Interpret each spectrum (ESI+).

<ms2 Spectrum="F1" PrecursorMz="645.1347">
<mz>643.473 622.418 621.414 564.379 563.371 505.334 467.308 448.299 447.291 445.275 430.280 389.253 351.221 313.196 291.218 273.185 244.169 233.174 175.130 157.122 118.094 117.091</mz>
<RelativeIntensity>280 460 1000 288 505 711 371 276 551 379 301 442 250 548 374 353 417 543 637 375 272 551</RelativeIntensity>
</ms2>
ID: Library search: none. No formula scored well. Fragments with one fitting formula: 157.122 C9H17O2+, 117.091 C6H13O2+. RT = 699 s

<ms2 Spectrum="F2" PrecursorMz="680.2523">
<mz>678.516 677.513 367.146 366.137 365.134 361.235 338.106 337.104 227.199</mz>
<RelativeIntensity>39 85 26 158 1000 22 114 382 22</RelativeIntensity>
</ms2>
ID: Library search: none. Formula candidates: C30H43NNaO15+ (86% of fragment height). RT = 686 s

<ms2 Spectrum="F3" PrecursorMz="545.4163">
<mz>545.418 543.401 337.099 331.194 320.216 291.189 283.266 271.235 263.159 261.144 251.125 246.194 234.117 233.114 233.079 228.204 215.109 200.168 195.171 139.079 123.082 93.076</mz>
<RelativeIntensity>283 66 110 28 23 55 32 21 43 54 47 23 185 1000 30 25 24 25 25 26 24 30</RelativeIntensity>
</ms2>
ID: Ion C32H58NaO5+, likely [M+Na]+ of C32H58O5; structure open. This scan alone may not settle the call. Confidence 0.75. RT = 658 s.
Peak formulas, by exact mass: 233.114: C12H18NaO3+; 251.125: C12H20NaO4+; 261.144: C14H22NaO3+; 545.418: C32H58NaO5+ precursor

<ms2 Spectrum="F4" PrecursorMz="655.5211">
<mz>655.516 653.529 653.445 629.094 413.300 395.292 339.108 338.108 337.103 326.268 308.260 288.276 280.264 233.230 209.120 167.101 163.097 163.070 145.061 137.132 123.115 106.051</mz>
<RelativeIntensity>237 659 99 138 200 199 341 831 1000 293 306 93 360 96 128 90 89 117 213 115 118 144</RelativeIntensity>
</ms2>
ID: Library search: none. No formula scored well. Fragments with one fitting formula: 137.132 C10H17+. RT = 680 s

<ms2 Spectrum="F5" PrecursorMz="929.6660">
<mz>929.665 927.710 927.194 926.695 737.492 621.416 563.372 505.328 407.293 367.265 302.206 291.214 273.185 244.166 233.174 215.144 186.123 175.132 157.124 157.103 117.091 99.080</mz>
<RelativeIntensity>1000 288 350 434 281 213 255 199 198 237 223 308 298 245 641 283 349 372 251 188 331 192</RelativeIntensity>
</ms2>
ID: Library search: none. No formula scored well. Fragments with one fitting formula: 117.091 C6H13O2+, 99.080 C6H11O+. RT = 674 s

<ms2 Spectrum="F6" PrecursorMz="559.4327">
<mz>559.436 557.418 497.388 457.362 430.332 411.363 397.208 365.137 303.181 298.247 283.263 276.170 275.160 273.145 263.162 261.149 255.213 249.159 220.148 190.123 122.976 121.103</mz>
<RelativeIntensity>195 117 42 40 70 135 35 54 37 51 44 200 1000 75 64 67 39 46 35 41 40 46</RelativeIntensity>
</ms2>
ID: Best ion formula, uncertain: C33H60NaO5+. This scan alone may not settle the call. Confidence 0.75. RT = 655 s.
Peak formulas, by exact mass: 273.145: C15H22NaO3+; 275.160: C15H24NaO3+; 283.263: C18H35O2+; 559.436: C33H60NaO5+ precursor

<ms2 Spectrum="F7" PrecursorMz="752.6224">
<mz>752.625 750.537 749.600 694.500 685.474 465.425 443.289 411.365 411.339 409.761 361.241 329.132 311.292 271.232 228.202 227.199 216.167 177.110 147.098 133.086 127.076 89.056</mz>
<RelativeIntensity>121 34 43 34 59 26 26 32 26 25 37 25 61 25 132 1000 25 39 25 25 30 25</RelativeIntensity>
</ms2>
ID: Best ion formula, uncertain: C41H86NO10+. Confidence 0.57. RT = 661 s.
Peak formulas, by exact mass: 227.199: C14H27O2+; 752.625: C41H86NO10+ precursor

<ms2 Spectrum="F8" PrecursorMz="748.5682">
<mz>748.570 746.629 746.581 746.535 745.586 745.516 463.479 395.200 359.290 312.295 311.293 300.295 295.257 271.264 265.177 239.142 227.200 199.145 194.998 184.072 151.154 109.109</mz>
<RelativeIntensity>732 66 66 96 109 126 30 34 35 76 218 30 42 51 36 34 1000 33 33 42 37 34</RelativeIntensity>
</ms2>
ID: Likely the lipid HexCer 36:2;O2 (C42H79NO8, [M+Na]+). Another ion of the same compound would help confirm this. Confidence 0.76. RT = 675 s.
Peak formulas, by exact mass: 227.200: C14H27O2+; 311.293: C20H39O2+; 748.570: C42H79NNaO8+ precursor

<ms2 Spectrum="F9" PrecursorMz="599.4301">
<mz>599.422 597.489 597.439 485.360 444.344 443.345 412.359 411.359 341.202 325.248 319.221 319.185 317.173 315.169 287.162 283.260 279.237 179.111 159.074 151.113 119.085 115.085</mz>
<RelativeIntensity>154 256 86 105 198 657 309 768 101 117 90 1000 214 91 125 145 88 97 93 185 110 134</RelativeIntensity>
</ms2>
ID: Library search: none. No formula scored well. Fragments with one fitting formula: 119.085 C9H11+. RT = 664 s

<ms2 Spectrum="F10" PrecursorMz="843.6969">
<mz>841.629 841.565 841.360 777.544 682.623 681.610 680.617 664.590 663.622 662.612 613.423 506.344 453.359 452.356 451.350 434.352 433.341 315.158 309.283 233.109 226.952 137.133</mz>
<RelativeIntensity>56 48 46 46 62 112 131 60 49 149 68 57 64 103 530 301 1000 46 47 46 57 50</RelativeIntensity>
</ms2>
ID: Best ion formula, uncertain: C58H92NaO2+. Confidence 0.85. RT = 707 s.
Peak formulas, by exact mass: 137.133: C10H17+; 433.341: C29H46NaO+

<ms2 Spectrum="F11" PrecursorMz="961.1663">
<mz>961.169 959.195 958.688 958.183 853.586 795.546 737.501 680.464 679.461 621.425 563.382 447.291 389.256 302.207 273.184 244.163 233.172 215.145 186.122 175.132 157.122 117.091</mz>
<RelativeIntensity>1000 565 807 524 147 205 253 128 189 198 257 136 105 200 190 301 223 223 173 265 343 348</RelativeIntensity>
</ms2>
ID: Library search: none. No formula scored well. Fragments with one fitting formula: 157.122 C9H17O2+, 117.091 C6H13O2+. RT = 710 s

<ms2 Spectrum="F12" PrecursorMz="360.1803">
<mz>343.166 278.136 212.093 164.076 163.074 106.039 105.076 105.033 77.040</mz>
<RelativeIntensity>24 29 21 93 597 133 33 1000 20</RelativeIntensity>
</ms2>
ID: [M+NH4]+ of C20H22O5; probably Di(propylene glycol) dibenzoate, CC(COCC(C)OC(=O)c1ccccc1)OC(=O)c1ccccc1 or a near isomer. Likely class: Benzene and substituted derivatives. Confidence 0.82. RT = 679 s.
Chance of each structure for C20H22O5 [M+NH4]+: Di(propylene glycol) dibenzoate, CC(COCC(C)OC(=O)c1ccccc1)OC(=O)c1ccccc1 31%; 2-(2-benzoyloxypropoxy)propyl benzoate, CC(COC(=O)c1ccccc1)OCC(C)OC(=O)c1ccccc1 14%; 2-(1-benzoyloxypropan-2-yloxy)propyl benzoate, CC(COC(=O)c1ccccc1)OC(C)COC(=O)c1ccccc1 6%; 3-(3-benzoyloxypropoxy)propyl benzoate, O=C(OCCCOCCCOC(=O)c1ccccc1)c1ccccc1 4%; other 45%
Peak formulas, by exact mass: 105.033: C7H5O+; 163.074: C10H11O2+

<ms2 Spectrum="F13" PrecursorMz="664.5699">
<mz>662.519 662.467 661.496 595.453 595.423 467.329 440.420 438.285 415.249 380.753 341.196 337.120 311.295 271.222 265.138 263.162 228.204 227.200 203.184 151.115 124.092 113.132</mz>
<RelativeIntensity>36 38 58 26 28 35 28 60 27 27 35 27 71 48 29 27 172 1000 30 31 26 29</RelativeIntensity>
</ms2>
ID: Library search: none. Formula candidates: C37H78NO8+ (38% of fragment height). RT = 670 s

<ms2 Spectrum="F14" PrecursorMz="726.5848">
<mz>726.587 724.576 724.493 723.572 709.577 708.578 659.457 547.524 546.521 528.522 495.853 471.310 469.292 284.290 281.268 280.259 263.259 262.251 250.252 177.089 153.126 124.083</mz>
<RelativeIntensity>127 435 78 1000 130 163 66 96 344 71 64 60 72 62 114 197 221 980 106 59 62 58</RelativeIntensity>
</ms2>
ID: Composition C42H80NO8+; not identified further. This scan alone may not settle the call. RT = 676 s

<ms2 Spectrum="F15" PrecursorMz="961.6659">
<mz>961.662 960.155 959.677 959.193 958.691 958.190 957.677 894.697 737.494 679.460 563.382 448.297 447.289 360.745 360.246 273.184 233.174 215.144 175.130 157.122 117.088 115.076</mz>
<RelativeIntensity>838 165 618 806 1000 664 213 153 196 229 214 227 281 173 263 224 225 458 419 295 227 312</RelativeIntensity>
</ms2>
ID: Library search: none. No formula scored well. Fragments with one fitting formula: 157.122 C9H17O2+, 115.076 C6H11O2+. RT = 699 s

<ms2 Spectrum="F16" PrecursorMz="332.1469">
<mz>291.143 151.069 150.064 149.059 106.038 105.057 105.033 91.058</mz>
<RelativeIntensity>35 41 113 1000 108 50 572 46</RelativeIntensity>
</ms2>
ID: [M+NH4]+ of C18H18O5; probably Diethylene glycol dibenzoate, O=C(OCCOCCOC(=O)c1ccccc1)c1ccccc1 or a near isomer. Likely class: Benzene and substituted derivatives. Confidence 0.87. RT = 694 s.
Chance of each structure for C18H18O5 [M+NH4]+: Diethylene glycol dibenzoate, O=C(OCCOCCOC(=O)c1ccccc1)c1ccccc1 48%; other 52%
Peak formulas, by exact mass: 105.033: C7H5O+; 149.059: C9H9O2+

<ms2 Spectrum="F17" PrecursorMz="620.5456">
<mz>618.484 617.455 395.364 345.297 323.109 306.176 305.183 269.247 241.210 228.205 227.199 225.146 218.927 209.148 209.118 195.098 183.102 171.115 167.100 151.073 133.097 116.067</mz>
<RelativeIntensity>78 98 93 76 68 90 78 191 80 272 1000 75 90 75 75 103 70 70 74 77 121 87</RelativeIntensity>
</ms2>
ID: Tentatively CCCCCCCCCCCCCOCCOCCOCCOCCOCCOC(=O)CCCCCCCCCCC or a related isomer (C35H70O7, [M+NH4]+). This scan alone may not settle the call. Confidence 0.54. RT = 708 s.
Chance of each structure for C35H70O7 [M+NH4]+: CCCCCCCCCCCCCOCCOCCOCCOCCOCCOC(=O)CCCCCCCCCCC 54%; other 46%
Peak formulas, by exact mass: 183.102: C10H15O3+; 227.199: C14H27O2+; 269.247: C17H33O2+; 345.297: C20H41O4+

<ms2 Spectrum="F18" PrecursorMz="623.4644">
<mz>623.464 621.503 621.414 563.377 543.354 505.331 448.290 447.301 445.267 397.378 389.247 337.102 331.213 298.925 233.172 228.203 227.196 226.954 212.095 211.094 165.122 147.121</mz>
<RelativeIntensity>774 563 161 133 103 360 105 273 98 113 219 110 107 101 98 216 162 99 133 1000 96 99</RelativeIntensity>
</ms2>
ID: Best ion formula, uncertain: C38H64NaO5+. Another ion of the same compound would help confirm this. Much of the strong signal is not assigned to this ion. RT = 670 s

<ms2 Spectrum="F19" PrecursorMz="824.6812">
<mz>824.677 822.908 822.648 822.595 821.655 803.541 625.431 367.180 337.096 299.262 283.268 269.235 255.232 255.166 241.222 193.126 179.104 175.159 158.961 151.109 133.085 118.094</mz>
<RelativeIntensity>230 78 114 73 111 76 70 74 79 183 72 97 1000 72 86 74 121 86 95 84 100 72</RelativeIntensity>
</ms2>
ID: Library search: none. No formula scored well. RT = 709 s

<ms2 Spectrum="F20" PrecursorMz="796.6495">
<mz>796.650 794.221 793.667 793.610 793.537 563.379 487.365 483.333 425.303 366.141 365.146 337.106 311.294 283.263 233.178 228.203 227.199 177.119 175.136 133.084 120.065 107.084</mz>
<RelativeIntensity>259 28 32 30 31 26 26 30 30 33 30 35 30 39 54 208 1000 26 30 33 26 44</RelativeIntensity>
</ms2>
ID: Tentatively CCCCCCCCCCCCCOCCOCCOCCOCCOCCOCCOCCOCCOCCOC(=O)CCCCCCCCCCC or a related isomer (C43H86O11, [M+NH4]+). Confidence 0.67. RT = 657 s.
Peak formulas, by exact mass: 107.084: C8H11+; 227.199: C14H27O2+; 796.650: C43H90NO11+ precursor

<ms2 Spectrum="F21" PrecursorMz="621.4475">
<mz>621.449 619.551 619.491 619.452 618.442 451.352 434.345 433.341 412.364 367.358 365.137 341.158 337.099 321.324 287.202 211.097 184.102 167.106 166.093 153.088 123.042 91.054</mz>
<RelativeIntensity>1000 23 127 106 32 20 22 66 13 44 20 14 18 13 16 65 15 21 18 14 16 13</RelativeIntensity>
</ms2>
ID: Best ion formula, uncertain: C38H62NaO5+. Another ion of the same compound would help confirm this. RT = 655 s

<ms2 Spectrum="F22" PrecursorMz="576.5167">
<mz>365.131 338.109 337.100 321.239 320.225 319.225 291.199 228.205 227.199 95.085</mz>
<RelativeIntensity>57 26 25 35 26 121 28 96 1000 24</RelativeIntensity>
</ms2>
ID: [M+NH4]+ of C33H66O6; probably 2-[2-[2-(2-tridecoxyethoxy)ethoxy]ethoxy]ethyl dodecanoate, CCCCCCCCCCCCCOCCOCCOCCOCCOC(=O)CCCCCCCCCCC or a near isomer. Likely class: Fatty Acyls. Confidence 0.74. RT = 692 s.
Chance of each structure for C33H66O6 [M+NH4]+: 2-[2-[2-(2-tridecoxyethoxy)ethoxy]ethoxy]ethyl dodecanoate, CCCCCCCCCCCCCOCCOCCOCCOCCOC(=O)CCCCCCCCCCC 74%; other 26%
Peak formulas, by exact mass: 227.199: C14H27O2+

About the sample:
Organism: Homo sapiens
MS platform: maXis
Study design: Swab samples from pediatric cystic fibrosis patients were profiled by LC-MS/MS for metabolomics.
Clinical group: pediatric cystic fibrosis
Method: maXis LC-MS/MS
Data set: Pediatric CF samples
Accession: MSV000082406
